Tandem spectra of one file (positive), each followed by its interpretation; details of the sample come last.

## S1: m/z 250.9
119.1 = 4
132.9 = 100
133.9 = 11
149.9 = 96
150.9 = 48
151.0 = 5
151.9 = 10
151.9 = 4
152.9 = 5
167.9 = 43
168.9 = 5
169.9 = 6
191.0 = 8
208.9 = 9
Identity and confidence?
Likely inorganic or metal-containing ion. (p = 0.80). Elutes at 0.0 min.

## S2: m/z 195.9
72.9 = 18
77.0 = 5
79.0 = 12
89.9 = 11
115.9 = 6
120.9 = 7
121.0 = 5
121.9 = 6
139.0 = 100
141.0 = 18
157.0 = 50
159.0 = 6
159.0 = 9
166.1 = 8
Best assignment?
Likely inorganic or metal-containing ion. A better scan would help confirm this. (p = 0.78). Elutes at 0.0 min.

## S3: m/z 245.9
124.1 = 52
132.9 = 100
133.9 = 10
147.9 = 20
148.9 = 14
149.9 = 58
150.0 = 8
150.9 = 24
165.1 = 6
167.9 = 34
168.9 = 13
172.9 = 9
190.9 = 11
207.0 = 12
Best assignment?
Likely inorganic or metal-containing ion. (p = 0.80). Elutes at 0.0 min.
